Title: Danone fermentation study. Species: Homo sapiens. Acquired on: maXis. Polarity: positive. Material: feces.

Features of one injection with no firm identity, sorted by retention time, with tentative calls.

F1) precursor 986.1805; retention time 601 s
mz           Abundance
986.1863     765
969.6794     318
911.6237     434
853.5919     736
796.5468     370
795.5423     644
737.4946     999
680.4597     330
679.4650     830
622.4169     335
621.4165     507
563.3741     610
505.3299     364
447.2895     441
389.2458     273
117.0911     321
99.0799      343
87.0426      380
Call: Low-mass fragments fit 117.0911 C6H13O2+.

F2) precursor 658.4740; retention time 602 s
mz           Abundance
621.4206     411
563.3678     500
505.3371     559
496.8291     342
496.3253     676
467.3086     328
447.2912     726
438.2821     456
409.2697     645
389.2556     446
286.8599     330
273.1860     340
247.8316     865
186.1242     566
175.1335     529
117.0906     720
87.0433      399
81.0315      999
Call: Low-mass fragments fit 87.0433 C4H7O2+.

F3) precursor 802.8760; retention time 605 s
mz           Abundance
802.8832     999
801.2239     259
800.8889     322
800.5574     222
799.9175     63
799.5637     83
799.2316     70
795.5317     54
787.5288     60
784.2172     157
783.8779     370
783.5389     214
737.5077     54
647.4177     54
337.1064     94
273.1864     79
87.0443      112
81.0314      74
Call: Low-mass fragments fit 87.0443 C4H7O2+.

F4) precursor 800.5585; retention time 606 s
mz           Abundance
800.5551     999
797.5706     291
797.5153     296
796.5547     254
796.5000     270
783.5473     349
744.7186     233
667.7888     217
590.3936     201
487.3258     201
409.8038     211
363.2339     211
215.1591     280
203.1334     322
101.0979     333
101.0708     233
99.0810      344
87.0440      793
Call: Low-mass fragments fit 101.0708 C4H9N2O+, 99.0810 C6H11O+, 87.0440 C4H7O2+.

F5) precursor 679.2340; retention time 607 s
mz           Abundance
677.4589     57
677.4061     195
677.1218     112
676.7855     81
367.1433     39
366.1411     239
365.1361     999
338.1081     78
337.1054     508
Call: Tentative formulas, best first: C43H35O8+ 0.22.

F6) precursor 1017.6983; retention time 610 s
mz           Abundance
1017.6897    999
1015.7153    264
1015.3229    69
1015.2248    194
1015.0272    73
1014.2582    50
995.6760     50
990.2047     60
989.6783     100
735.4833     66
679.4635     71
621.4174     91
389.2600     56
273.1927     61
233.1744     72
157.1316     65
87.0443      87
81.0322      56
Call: Low-mass fragments fit 87.0443 C4H7O2+.

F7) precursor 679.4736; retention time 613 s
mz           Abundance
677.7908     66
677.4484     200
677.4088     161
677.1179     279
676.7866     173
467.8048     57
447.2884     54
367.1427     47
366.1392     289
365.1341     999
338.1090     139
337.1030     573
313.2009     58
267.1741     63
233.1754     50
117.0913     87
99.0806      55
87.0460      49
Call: Low-mass fragments fit 117.0913 C6H13O2+, 99.0806 C6H11O+.

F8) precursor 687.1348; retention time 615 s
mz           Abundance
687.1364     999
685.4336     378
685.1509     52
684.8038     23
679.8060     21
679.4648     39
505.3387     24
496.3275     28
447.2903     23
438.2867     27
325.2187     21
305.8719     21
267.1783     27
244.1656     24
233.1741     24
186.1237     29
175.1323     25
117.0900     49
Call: Unknown.

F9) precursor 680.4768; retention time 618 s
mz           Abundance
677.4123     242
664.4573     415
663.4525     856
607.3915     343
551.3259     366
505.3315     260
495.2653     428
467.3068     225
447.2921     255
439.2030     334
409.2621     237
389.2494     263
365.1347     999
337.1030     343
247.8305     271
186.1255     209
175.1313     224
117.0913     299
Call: Tentative composition C42H67NO4P+. A better scan would help confirm this.

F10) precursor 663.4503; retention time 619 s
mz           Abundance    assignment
663.4550     999
661.4526     137
608.3978     156          C38H57O4P+•
607.3943     301
552.3302     104
551.3286     467          C34H48O4P+ (C8H16 lost)
545.3725     70           C33H54O4P+ (C9H10 lost)
496.2667     210
496.2379     147
495.2670     582          C30H40O4P+ (C12H24 lost)
440.2038     113
439.2019     387          C26H32O4P+
383.1394     324          C22H24O4P+
328.0846     82           C18H17O4P+•
327.0767     285          C18H16O4P+
325.1985     76
305.8708     75
87.0431      86
Call: Likely Tris(2,4-di-tert-butylphenyl)phosphate, CC(C)(C)c1ccc(OP(=O)(Oc2ccc(C(C)(C)C)cc2C(C)(C)C)Oc2ccc(C(C)(C)C)cc2C(C)(C)C)c(C(C)(C)C)c1 (C42H63O4P, [M+H]+). Likely class: Organic phosphoric acids and derivatives. Confidence 0.79.
Structure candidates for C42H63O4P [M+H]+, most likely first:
79% Tris(2,4-di-tert-butylphenyl)phosphate, CC(C)(C)c1ccc(OP(=O)(Oc2ccc(C(C)(C)C)cc2C(C)(C)C)Oc2ccc(C(C)(C)C)cc2C(C)(C)C)c(C(C)(C)C)c1
21% other

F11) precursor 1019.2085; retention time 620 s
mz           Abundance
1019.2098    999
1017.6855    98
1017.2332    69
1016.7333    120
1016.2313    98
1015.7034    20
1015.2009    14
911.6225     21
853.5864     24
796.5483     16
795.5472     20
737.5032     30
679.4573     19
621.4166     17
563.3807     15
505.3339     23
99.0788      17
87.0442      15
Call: Low-mass fragments fit 87.0442 C4H7O2+.

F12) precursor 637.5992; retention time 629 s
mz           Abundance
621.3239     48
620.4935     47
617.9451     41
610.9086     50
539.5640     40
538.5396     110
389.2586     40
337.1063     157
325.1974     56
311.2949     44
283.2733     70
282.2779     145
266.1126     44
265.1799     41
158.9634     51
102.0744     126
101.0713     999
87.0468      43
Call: Reads as inorganic or metal-containing ion. A better scan would help confirm this. Confidence 0.78.

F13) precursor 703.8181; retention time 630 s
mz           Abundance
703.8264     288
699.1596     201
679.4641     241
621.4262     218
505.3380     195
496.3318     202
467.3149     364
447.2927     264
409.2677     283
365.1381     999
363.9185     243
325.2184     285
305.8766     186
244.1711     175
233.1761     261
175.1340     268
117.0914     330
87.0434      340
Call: Low-mass fragments fit 117.0914 C6H13O2+, 87.0434 C4H7O2+.

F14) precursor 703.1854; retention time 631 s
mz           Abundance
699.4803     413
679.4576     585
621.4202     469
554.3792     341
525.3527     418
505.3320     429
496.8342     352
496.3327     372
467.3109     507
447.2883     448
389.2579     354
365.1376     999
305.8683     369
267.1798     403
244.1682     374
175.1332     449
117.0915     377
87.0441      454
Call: Low-mass fragments fit 117.0915 C6H13O2+, 87.0441 C4H7O2+.

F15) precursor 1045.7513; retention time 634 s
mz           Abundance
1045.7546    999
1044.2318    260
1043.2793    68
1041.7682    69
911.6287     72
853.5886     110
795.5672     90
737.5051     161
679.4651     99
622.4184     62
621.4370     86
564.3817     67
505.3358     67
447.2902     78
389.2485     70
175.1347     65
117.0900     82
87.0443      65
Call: Low-mass fragments fit 87.0443 C4H7O2+.

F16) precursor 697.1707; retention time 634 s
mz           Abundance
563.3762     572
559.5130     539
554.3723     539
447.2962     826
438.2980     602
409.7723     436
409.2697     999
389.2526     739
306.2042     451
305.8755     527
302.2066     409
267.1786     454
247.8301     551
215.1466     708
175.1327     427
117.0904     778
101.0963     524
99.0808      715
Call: Low-mass fragments fit 101.0963 C6H13O+, 99.0808 C6H11O+.

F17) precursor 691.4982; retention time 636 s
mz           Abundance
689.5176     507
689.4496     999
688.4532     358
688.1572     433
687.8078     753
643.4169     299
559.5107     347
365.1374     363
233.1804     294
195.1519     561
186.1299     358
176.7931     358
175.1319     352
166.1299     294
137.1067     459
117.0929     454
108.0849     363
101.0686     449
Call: Low-mass fragments fit 137.1067 C8H13N2+.

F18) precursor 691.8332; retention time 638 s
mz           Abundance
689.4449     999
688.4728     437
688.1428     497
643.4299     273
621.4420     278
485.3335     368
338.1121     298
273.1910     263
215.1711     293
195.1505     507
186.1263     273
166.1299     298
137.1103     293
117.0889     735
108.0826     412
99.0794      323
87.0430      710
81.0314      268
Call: Low-mass fragments fit 87.0430 C4H7O2+.

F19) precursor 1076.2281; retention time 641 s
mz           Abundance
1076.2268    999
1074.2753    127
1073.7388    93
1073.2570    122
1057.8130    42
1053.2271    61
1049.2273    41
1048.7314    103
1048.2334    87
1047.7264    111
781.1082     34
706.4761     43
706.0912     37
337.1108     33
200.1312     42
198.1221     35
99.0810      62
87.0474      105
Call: Neutral losses: CO to 1048.2334. Low-mass fragments fit 99.0810 C6H11O+.

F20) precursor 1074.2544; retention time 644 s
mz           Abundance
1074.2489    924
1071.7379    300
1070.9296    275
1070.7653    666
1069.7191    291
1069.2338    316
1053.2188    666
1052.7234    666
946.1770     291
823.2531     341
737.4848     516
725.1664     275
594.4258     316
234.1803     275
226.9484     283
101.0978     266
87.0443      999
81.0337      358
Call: Low-mass fragments fit 87.0443 C4H7O2+, 81.0337 C5H5O+.

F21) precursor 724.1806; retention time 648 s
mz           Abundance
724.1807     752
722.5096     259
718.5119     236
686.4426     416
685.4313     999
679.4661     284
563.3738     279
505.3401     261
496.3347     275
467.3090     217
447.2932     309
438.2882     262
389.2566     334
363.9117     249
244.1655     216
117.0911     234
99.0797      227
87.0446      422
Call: Low-mass fragments fit 117.0911 C6H13O2+, 87.0446 C4H7O2+.

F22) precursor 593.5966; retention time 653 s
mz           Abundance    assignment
593.5960     915          precursor
591.3989     49
590.8972     33
590.7279     79
590.5660     37
590.3976     74
590.0733     64
457.3187     36
335.8646     34
328.3472     54
327.3351     117          C20H43N2O+
311.3144     272
310.3102     999          C20H40NO+
309.3254     242          C20H41N2+
286.9247     35
265.0410     30
254.9083     32
226.9542     56
Call: Tentatively CCCCCCCCCCCCCCCCCC(=O)NCCNC(=O)CCCCCCCCCCCCCCCCC or a related isomer (C38H76N2O2, [M+H]+). A better scan would help confirm this. Confidence 0.62.
Structure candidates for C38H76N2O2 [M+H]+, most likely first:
62% CCCCCCCCCCCCCCCCCC(=O)NCCNC(=O)CCCCCCCCCCCCCCCCC
7% CC(C)CCCCCCCCCCCCCCC(=O)NCCNC(=O)CCCCCCCCCCCCCCC(C)C
31% other

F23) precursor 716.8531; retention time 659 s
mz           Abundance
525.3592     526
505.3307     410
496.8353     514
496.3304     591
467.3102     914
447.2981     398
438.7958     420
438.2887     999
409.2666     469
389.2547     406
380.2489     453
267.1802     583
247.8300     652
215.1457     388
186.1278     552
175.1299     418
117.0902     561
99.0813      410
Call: Not annotated.

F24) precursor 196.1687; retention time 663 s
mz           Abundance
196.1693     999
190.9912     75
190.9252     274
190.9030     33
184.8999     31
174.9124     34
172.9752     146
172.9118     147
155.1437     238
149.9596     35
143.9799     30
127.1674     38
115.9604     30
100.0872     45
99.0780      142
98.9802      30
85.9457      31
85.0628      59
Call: Composition C12H22NO+; not identified further. A better scan would help confirm this.

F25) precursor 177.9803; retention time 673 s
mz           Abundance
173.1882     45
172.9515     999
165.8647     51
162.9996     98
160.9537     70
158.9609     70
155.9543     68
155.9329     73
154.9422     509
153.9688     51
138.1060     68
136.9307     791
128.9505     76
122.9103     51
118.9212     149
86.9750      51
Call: Reads as inorganic or metal-containing ion. Confidence 0.80.
